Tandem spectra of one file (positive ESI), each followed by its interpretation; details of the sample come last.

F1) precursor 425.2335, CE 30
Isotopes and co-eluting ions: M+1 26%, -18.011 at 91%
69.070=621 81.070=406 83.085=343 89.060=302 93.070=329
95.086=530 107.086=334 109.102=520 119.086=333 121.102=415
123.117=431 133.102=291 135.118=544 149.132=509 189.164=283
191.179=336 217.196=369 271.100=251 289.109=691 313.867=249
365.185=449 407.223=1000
Best ion formula, uncertain: C26H33O5+. It comes off at 380 s.
Peak assignments: m/z 69.070 C5H9+; m/z 81.070 C6H9+; m/z 83.085 C6H11+; m/z 93.070 C7H9+; m/z 95.086 C7H11+; m/z 107.086 C8H11+; m/z 109.102 C8H13+; m/z 119.086 C9H11+; m/z 121.102 C9H13+; m/z 123.117 C9H15+; m/z 133.102 C10H13+; m/z 135.118 C10H15+; m/z 149.132 C11H17+; m/z 189.164 C14H21+; m/z 217.196 C16H25+; m/z 407.223 C26H31O4+ (loss of H2O)

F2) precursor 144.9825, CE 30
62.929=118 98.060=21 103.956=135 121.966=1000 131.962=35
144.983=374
Reads as inorganic or metal-containing ion. It comes off at 380 s.

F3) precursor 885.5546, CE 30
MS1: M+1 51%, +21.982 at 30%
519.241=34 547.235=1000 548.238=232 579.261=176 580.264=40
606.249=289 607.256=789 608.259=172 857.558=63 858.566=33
Tentatively Pheophytin-b, C=Cc1c(C)c2cc3nc(c4c5[nH]c(cc6nc(cc1[nH]2)C(C=O)=C6CC)c(C)c5C(=O)C4C(=O)OC)C(CCC(=O)OCC=C(C)CCCC(C)CCCC(C)CCCC(C)C)C3C or a related isomer (C55H72N4O6, [M+H]+). Likely class: Tetrapyrroles and derivatives. It comes off at 377 s.
Ranked candidates for C55H72N4O6 [M+H]+: Pheophytin-b, C=Cc1c(C)c2cc3nc(c4c5[nH]c(cc6nc(cc1[nH]2)C(C=O)=C6CC)c(C)c5C(=O)C4C(=O)OC)C(CCC(=O)OCC=C(C)CCCC(C)CCCC(C)CCCC(C)C)C3C (0.65); none of these (0.35)
Peak assignments: m/z 547.235 C33H31N4O4+; m/z 579.261 C34H35N4O5+; m/z 606.249 C35H34N4O6+•; m/z 607.256 C35H35N4O6+; m/z 857.558 C54H73N4O5+ (loss of CO)

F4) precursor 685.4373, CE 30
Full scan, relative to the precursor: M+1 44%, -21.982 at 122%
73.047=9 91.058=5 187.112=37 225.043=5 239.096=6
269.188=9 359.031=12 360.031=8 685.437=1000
Reads as siloxane background ion. A better scan would help confirm this. It comes off at 380 s.

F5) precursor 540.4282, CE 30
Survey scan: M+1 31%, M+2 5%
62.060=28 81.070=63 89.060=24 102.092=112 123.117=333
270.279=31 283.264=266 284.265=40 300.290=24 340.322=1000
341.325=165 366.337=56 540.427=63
Likely formula C31H57NO6 ([M+H]+, ion C31H58NO6+). It comes off at 379 s.
Ranked candidates for C31H57NO6 [M+H]+: CCCCCCCCCCCCCCCC(=O)OCCN1C(C)(C)CC(OC(=O)CCC(=O)O)CC1(C)C (in silico) (0.23); none of these (0.77)
Peak assignments: m/z 81.070 C6H9+; m/z 102.092 C5H12NO+; m/z 123.117 C9H15+; m/z 283.264 C18H35O2+; m/z 340.322 C21H42NO2+; m/z 366.337 C23H44NO2+ (loss of C8H14O4); m/z 540.427 precursor

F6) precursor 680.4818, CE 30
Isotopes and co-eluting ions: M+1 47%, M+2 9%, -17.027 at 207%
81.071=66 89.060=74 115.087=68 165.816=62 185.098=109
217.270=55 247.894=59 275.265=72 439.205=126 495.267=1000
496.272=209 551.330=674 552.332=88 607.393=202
[M+NH4]+ of C42H63O4P; best candidate, uncertain: Tris(2,4-di-tert-butylphenyl)phosphate, CC(C)(C)c1ccc(OP(=O)(Oc2ccc(C(C)(C)C)cc2C(C)(C)C)Oc2ccc(C(C)(C)C)cc2C(C)(C)C)c(C(C)(C)C)c1. It comes off at 379 s.
Ranked candidates for C42H63O4P [M+NH4]+: Tris(2,4-di-tert-butylphenyl)phosphate, CC(C)(C)c1ccc(OP(=O)(Oc2ccc(C(C)(C)C)cc2C(C)(C)C)Oc2ccc(C(C)(C)C)cc2C(C)(C)C)c(C(C)(C)C)c1 (0.60); none of these (0.40)
Peak assignments: m/z 81.071 C6H9+; m/z 439.205 C26H32O4P+; m/z 495.267 C30H40O4P+ (loss of C12H27N); m/z 551.330 C34H48O4P+ (loss of C8H19N); m/z 607.393 C38H56O4P+ (loss of C4H11N)

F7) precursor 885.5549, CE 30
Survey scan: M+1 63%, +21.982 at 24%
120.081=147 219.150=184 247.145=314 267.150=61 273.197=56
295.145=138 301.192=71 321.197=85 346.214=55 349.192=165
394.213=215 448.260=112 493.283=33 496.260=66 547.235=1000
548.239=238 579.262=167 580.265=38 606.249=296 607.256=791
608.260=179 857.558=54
Likely formula C55H72N4O6 ([M+H]+, ion C55H73N4O6+). It comes off at 381 s.
Ranked candidates for C55H72N4O6 [M+H]+: C=CC1=C(C)C2=NC1=CC1=NC(=C(CC)C1=CO)C=c1[nH]c3c(c1C)C(=O)C(C(=O)OC)C=3C1=NC(=C2)C(C)C1CCC(=O)OCC=C(C)CCCC(C)CCCC(C)CCCC(C)C (0.30); C=CC1=C(C)C2=NC1=CC1=NC(=CC3=NC4=C(C5=NC(=C2)C(C)C5CCC(=O)OCC=C(C)CCCC(C)CCCC(C)CCCC(C)C)C(O)(C(=O)OC)C(=O)C4=C3C)C(CC)=C1C (0.07); C=CC1=C2C=C3N=C(C=c4[nH]c5c(c4C)C(=O)C(C(=O)OC)C=5C4=NC(=CC(=N2)C1=CO)C(C)C4CCC(=O)OCC=C(C)CCCC(C)CCCC(C)CCCC(C)C)C(CC)=C3C (0.04); none of these (0.59)
Peak assignments: m/z 120.081 C8H10N+; m/z 219.150 C13H19N2O+; m/z 247.145 C14H19N2O2+; m/z 267.150 C17H19N2O+; m/z 273.197 C17H25N2O+; m/z 295.145 C18H19N2O2+; m/z 301.192 C18H25N2O2+; m/z 321.197 C21H25N2O+; m/z 346.214 C19H28N3O3+; m/z 349.192 C22H25N2O2+; m/z 394.213 C23H28N3O3+; m/z 448.260 C27H34N3O3+; m/z 496.260 C31H34N3O3+; m/z 547.235 C33H31N4O4+; m/z 579.262 C34H35N4O5+; m/z 606.249 C35H34N4O6+•; m/z 607.256 C35H35N4O6+; m/z 857.558 C54H73N4O5+ (loss of CO)

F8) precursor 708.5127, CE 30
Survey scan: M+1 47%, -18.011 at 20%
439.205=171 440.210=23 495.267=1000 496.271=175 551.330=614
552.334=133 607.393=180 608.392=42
Formula candidates: C44H71NO4P+, score 0.16. It comes off at 377 s.

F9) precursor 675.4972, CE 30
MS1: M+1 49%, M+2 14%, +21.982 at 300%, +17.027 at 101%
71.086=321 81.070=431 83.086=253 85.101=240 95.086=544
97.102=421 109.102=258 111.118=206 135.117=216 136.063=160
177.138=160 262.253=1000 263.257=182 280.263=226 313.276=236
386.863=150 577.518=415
The ion is C37H72O8P+. It comes off at 376 s.
Peak assignments: m/z 71.086 C5H11+; m/z 81.070 C6H9+; m/z 83.086 C6H11+; m/z 85.101 C6H13+; m/z 95.086 C7H11+; m/z 97.102 C7H13+; m/z 109.102 C8H13+; m/z 111.118 C8H15+; m/z 135.117 C10H15+

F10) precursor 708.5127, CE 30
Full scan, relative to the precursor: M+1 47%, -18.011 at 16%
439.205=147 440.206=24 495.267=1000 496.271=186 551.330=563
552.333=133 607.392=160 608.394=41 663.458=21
Formula candidates: C44H71NO4P+, score 0.17. It comes off at 382 s.

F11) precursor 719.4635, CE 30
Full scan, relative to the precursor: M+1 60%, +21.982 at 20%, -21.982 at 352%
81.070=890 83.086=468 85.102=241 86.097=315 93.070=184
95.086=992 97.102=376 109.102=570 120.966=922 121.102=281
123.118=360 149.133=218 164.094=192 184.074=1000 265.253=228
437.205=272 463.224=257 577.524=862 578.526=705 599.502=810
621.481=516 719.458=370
By mass alone: 149.133 C11H17+, 121.102 C9H13+, 109.102 C8H13+, 97.102 C7H13+, 95.086 C7H11+, 93.070 C7H9+, 86.097 C5H12N+, 85.102 C6H13+, 83.086 C6H11+, 81.070 C6H9+. It comes off at 377 s.

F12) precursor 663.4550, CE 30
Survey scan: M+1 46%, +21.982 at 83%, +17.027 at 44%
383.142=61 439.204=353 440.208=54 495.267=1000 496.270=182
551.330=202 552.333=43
[M+H]+ of C42H63O4P, probably Tris(2,4-di-tert-butylphenyl)phosphate, CC(C)(C)c1ccc(OP(=O)(Oc2ccc(C(C)(C)C)cc2C(C)(C)C)Oc2ccc(C(C)(C)C)cc2C(C)(C)C)c(C(C)(C)C)c1. It comes off at 379 s.
Ranked candidates for C42H63O4P [M+H]+: Tris(2,4-di-tert-butylphenyl)phosphate, CC(C)(C)c1ccc(OP(=O)(Oc2ccc(C(C)(C)C)cc2C(C)(C)C)Oc2ccc(C(C)(C)C)cc2C(C)(C)C)c(C(C)(C)C)c1 (0.83); none of these (0.17)
Peak assignments: m/z 383.142 C22H24O4P+; m/z 439.204 C26H32O4P+; m/z 495.267 C30H40O4P+ (loss of C12H24); m/z 551.330 C34H48O4P+ (loss of C8H16)

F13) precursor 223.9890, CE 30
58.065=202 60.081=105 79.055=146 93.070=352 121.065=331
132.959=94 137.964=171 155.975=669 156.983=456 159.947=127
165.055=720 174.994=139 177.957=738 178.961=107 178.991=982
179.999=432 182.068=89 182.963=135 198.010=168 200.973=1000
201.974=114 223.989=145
Reads as inorganic or metal-containing ion. A better scan would help confirm this. It comes off at 378 s.

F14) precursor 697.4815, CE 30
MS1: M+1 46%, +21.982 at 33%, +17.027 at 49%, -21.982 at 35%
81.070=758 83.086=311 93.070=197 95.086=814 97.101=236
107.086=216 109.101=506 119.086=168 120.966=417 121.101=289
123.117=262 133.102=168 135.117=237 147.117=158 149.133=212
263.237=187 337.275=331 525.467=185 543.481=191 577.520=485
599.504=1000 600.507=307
Tentatively the lipid PA 36:4 (C39H69O8P, [M+H]+). It comes off at 379 s.
Peak assignments: m/z 81.070 C6H9+; m/z 83.086 C6H11+; m/z 93.070 C7H9+; m/z 95.086 C7H11+; m/z 97.101 C7H13+; m/z 107.086 C8H11+; m/z 109.101 C8H13+; m/z 119.086 C9H11+; m/z 121.101 C9H13+; m/z 123.117 C9H15+; m/z 133.102 C10H13+; m/z 135.117 C10H15+; m/z 147.117 C11H15+; m/z 149.133 C11H17+; m/z 263.237 C18H31O+; m/z 337.275 C21H37O3+; m/z 525.467 C36H61O2+ (loss of C3H9O6P); m/z 577.520 C37H69O4+ (loss of C2HO4P); m/z 599.504 C39H67O4+ (loss of H3PO4)

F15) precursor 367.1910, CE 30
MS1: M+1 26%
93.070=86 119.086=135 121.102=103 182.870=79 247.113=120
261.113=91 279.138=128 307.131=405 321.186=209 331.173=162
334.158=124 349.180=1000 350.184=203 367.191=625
Best ion formula, uncertain: C23H27O4+. It comes off at 382 s.
Peak assignments: m/z 93.070 C7H9+; m/z 119.086 C9H11+; m/z 121.102 C9H13+; m/z 247.113 C18H15O+ (loss of C5H12O3); m/z 261.113 C15H17O4+ (loss of C8H10); m/z 279.138 C19H19O2+ (loss of C4H8O2); m/z 321.186 C22H25O2+ (loss of CH2O2); m/z 334.158 C22H22O3+•; m/z 349.180 C23H25O3+ (loss of H2O); m/z 367.191 precursor

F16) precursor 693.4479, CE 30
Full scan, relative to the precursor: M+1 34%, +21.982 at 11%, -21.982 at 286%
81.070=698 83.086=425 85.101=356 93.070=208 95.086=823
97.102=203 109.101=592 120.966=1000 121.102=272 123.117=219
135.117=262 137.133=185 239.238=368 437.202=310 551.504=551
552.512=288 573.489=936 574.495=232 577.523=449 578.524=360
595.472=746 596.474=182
The ion is C37H67NaO8P+. It comes off at 377 s.
Peak assignments: m/z 81.070 C6H9+; m/z 83.086 C6H11+; m/z 85.101 C6H13+; m/z 93.070 C7H9+; m/z 95.086 C7H11+; m/z 97.102 C7H13+; m/z 109.101 C8H13+; m/z 121.102 C9H13+; m/z 123.117 C9H15+; m/z 135.117 C10H15+; m/z 137.133 C10H17+; m/z 239.238 C16H31O+; m/z 551.504 C35H67O4+ (loss of C2NaO4P); m/z 595.472 C37H64NaO4+ (loss of H3PO4)

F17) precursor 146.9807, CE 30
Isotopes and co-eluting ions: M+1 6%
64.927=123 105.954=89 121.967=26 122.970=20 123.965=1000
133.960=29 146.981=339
Likely magnesium adduct ion: MgC2H4N2O2Cl+. It comes off at 376 s.

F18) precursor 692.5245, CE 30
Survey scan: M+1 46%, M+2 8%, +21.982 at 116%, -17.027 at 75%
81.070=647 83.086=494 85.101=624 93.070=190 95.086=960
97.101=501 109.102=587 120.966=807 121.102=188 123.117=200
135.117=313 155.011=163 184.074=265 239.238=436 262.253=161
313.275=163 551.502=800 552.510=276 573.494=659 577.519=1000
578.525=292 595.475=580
The ion is C37H75NO8P+. It comes off at 379 s.
Peak assignments: m/z 81.070 C6H9+; m/z 83.086 C6H11+; m/z 85.101 C6H13+; m/z 93.070 C7H9+; m/z 95.086 C7H11+; m/z 97.101 C7H13+; m/z 109.102 C8H13+; m/z 121.102 C9H13+; m/z 123.117 C9H15+; m/z 135.117 C10H15+; m/z 155.011 C3H8O5P+; m/z 184.074 C5H15NO4P+; m/z 239.238 C16H31O+; m/z 262.253 C18H32N+; m/z 313.275 C19H37O3+; m/z 595.475 C35H66NO4P+•

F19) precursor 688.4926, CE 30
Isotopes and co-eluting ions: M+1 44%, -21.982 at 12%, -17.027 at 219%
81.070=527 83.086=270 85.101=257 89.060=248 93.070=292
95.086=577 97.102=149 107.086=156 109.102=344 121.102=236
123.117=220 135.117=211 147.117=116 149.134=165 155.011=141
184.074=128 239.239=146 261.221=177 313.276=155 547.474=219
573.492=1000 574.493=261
The ion is C37H71NO8P+. It comes off at 379 s.
Peak assignments: m/z 81.070 C6H9+; m/z 83.086 C6H11+; m/z 85.101 C6H13+; m/z 93.070 C7H9+; m/z 95.086 C7H11+; m/z 97.102 C7H13+; m/z 107.086 C8H11+; m/z 109.102 C8H13+; m/z 121.102 C9H13+; m/z 123.117 C9H15+; m/z 135.117 C10H15+; m/z 147.117 C11H15+; m/z 155.011 C3H8O5P+; m/z 184.074 C5H15NO4P+; m/z 547.474 C35H63O4+ (loss of C2H8NO4P)

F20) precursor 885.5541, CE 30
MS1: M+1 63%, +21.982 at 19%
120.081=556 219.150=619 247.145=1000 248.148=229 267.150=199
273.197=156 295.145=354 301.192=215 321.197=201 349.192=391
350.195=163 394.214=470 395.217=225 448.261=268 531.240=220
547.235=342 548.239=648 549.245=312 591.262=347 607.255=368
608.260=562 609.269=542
Likely formula C55H72N4O6 ([M+H]+, ion C55H73N4O6+). A better scan would help confirm this. It comes off at 380 s.
Ranked candidates for C55H72N4O6 [M+H]+: C=CC1=C(C)C2=NC1=CC1=NC(=C(CC)C1=CO)C=c1[nH]c3c(c1C)C(=O)C(C(=O)OC)C=3C1=NC(=C2)C(C)C1CCC(=O)OCC=C(C)CCCC(C)CCCC(C)CCCC(C)C (0.30); C=CC1=C(C)C2=NC1=CC1=NC(=CC3=NC4=C(C5=NC(=C2)C(C)C5CCC(=O)OCC=C(C)CCCC(C)CCCC(C)CCCC(C)C)C(O)(C(=O)OC)C(=O)C4=C3C)C(CC)=C1C (0.06); C=CC1=C2C=C3N=C(C=c4[nH]c5c(c4C)C(=O)C(C(=O)OC)C=5C4=NC(=CC(=N2)C1=CO)C(C)C4CCC(=O)OCC=C(C)CCCC(C)CCCC(C)CCCC(C)C)C(CC)=C3C (0.03); none of these (0.61)
Peak assignments: m/z 120.081 C8H10N+; m/z 219.150 C13H19N2O+; m/z 247.145 C14H19N2O2+; m/z 267.150 C17H19N2O+; m/z 273.197 C17H25N2O+; m/z 295.145 C18H19N2O2+; m/z 301.192 C18H25N2O2+; m/z 321.197 C21H25N2O+; m/z 349.192 C22H25N2O2+; m/z 394.214 C23H28N3O3+; m/z 448.261 C27H34N3O3+; m/z 531.240 C33H31N4O3+; m/z 547.235 C33H31N4O4+; m/z 591.262 C35H35N4O5+

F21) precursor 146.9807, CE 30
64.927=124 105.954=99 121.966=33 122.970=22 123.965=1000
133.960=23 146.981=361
Likely magnesium adduct ion: MgC2H4N2O2Cl+. It comes off at 381 s.

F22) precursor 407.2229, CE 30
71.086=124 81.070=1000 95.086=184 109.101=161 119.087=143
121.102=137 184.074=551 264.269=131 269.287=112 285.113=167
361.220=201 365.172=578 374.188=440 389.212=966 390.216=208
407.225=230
Neutral losses: H2O to 389.212. By mass alone: 121.102 C9H13+, 109.101 C8H13+, 95.086 C7H11+, 81.070 C6H9+, 71.086 C5H11+. The spectrum may be mixed. It comes off at 379 s.

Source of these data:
Acquired on: Thermo Orbitrap Exploris 120
Sample metadata: group: thermophile; strain: isolate GR1; material: sterilized milk culture; treatment: thermophilic isolate inoculated, 55 C for 48 hours; method: positive ion mode; chromatography: Reversed phase; ACQUITY UPLC HSS T3 (150 x 2.1mm,1.8um)
Project: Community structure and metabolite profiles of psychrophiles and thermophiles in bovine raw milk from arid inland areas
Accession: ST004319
